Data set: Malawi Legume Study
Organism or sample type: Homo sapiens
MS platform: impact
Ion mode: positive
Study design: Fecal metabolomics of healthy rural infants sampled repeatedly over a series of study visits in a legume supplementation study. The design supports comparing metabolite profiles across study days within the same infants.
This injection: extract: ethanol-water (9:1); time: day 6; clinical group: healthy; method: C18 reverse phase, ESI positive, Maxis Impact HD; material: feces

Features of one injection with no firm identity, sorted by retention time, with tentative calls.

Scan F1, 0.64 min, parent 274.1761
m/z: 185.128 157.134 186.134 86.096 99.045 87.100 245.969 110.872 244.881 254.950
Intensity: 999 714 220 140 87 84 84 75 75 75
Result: Best ion formula, uncertain: C12H24N3O4+. (p = 0.52).
Annotated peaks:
- 86.096 C5H12N+
- 99.045 C5H7O2+
- 157.134 C8H17N2O+
- 185.128 C9H17N2O2+ (loss of C3H7NO2)
Ranked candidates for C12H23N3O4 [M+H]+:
- Ala-Leu-Ala, CC(C)CC(NC(=O)C(C)N)C(=O)NC(C)C(=O)O 0.34
- Ala-Ile-Ala, CCC(C)C(NC(=O)C(C)N)C(=O)NC(C)C(=O)O 0.04
- Leu-Ala-Ala, CC(C)CC(N)C(=O)NC(C)C(=O)NC(C)C(=O)O 0.03
- other 0.59

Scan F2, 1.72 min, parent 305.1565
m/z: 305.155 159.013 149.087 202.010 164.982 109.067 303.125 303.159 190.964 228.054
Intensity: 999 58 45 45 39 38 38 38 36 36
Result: Ion formula C12H26NaO7+; adduct and structure open. This ion alone may not settle the call.

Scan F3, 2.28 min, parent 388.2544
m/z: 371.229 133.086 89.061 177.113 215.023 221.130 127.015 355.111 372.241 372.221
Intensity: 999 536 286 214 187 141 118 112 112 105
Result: Likely Octaethylene glycol, OCCOCCOCCOCCOCCOCCOCCOCCO (C16H34O9, [M+NH4]+). (p = 0.85).
Annotated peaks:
- 89.061 C4H9O2+ (*CCOCCO)
- 133.086 C6H13O3+ (*CCOCCOCCO)
- 177.113 C8H17O4+ (*CCOCCOCCOCCO)
- 371.229 C16H35O9+ (loss of NH3)
- 372.221 C15H34NO9+ (loss of CH4)
Ranked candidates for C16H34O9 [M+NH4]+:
- Octaethylene glycol, OCCOCCOCCOCCOCCOCCOCCOCCO 0.85
- other 0.15

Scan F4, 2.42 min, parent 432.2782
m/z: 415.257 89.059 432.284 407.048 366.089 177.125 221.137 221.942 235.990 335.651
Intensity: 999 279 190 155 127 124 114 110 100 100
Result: Tentatively Nonaethylene glycol, OCCOCCOCCOCCOCCOCCOCCOCCOCCO (C18H38O10, [M+NH4]+). A better scan would help confirm this. (p = 0.58).
Annotated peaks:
- 89.059 C4H9O2+
- 415.257 C18H39O10+ (loss of NH3)
- 432.284 precursor
Ranked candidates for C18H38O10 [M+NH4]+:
- Nonaethylene glycol, OCCOCCOCCOCCOCCOCCOCCOCCOCCO 0.58
- other 0.42

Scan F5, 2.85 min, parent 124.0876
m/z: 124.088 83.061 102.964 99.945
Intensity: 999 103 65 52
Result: Best ion formula, uncertain: C6H10N3+.

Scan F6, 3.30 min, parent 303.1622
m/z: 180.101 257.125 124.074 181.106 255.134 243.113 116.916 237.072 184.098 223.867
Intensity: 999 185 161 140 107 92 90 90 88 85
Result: No annotation.

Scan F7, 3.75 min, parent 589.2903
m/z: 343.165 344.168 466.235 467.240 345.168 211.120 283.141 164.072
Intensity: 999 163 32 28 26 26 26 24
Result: Best ion formula, uncertain: C33H39N4O6+. What was isolated is the M+2 isotope of that ion. (p = 0.73)

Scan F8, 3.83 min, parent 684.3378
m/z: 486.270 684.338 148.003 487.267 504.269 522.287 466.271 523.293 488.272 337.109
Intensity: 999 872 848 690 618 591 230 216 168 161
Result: Precursor loses C6H10O5 to 522.287. Ranked ion formulas (unconfirmed): C37H50NO11+ (78% of fragment height).

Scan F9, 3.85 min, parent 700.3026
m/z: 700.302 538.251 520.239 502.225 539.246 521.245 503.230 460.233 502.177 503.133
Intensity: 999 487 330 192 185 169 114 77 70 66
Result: Precursor loses C6H10O5 to 538.251, C6H12O6 to 520.239.

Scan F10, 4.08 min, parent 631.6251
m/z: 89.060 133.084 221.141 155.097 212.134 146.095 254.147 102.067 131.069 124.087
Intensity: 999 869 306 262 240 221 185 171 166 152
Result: Fragments with one fitting formula: 89.060 C4H9O2+.

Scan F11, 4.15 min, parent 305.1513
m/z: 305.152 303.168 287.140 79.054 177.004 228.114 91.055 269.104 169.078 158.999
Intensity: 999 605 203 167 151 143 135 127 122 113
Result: Precursor loses H2O to 287.140. Fragments with one fitting formula: 91.055 C7H7+, 79.054 C6H7+.

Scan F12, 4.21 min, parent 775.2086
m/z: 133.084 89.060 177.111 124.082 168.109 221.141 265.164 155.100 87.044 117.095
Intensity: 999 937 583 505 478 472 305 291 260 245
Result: Fragments with one fitting formula: 89.060 C4H9O2+, 87.044 C4H7O2+.

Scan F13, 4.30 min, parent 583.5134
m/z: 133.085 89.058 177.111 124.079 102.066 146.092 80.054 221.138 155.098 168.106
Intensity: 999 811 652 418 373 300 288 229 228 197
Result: Fragments with one fitting formula: 89.058 C4H9O2+.

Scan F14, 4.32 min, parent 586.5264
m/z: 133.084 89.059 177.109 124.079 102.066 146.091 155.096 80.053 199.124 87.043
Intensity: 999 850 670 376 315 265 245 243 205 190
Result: Fragments with one fitting formula: 146.091 C5H12N3O2+, 89.059 C4H9O2+.

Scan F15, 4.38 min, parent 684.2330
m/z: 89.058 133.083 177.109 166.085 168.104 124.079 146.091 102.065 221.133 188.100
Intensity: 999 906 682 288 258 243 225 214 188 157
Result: Fragments with one fitting formula: 146.091 C5H12N3O2+, 102.065 C3H8N3O+.

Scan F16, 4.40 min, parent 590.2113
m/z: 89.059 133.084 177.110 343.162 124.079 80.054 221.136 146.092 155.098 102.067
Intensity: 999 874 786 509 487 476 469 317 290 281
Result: Fragments with one fitting formula: 146.092 C5H12N3O2+, 89.059 C4H9O2+.

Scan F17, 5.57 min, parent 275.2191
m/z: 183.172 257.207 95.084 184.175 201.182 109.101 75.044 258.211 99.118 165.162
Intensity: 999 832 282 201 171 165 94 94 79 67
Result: Precursor loses H2O to 257.207. Fragments with one fitting formula: 75.044 C3H7O2+.

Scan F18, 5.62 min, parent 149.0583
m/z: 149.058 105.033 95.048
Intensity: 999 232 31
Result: Best ion formula, uncertain: C7H10NaO2+. A better scan would help confirm this.

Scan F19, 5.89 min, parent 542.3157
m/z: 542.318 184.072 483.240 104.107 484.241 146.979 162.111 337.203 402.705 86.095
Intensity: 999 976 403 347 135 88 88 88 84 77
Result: Precursor loses C3H9N to 483.240. Fragments with one fitting formula: 104.107 C5H14NO+, 86.095 C5H12N+. Ranked ion formulas (unconfirmed): C28H48NO7S+ (64% of fragment height).

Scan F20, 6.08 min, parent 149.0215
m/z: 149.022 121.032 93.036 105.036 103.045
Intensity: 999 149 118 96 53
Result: Best ion formula, uncertain: C6H6NaO3+. A better scan would help confirm this.

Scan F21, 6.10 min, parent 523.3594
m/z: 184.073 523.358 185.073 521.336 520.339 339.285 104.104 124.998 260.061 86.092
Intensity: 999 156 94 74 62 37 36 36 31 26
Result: Ion formula C26H53NO7P+; adduct and structure open. What was isolated is the M+1 isotope of that ion. (p = 0.96)

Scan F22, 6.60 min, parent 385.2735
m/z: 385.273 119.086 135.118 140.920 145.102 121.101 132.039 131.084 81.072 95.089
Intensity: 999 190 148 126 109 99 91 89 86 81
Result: Best ion formula, uncertain: C25H37O3+.

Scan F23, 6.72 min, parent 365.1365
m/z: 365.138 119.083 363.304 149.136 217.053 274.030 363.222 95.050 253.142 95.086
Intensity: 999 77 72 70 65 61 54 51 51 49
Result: Ion formula C20H22NaO5+; adduct and structure open. This ion alone may not settle the call.

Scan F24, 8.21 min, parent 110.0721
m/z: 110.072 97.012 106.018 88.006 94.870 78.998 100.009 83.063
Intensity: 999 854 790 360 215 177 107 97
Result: C5H8N3+; most likely C5H7N3 as [M+H]+. No structure assigned. Some main peaks are unassigned, so the spectrum may be mixed.

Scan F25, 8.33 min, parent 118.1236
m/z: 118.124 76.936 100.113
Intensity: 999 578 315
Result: Best ion formula, uncertain: C6H16NO+. A better scan would help confirm this.

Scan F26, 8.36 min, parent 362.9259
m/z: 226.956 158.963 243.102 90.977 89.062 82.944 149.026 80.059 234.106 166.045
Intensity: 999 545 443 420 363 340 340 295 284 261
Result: Likely inorganic or metal-containing ion. A better scan would help confirm this. (p = 0.74)

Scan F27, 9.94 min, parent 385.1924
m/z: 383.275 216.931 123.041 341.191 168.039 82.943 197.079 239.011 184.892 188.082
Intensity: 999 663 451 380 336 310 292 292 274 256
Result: Fragments with one fitting formula: 168.039 C6H6N3O3+.
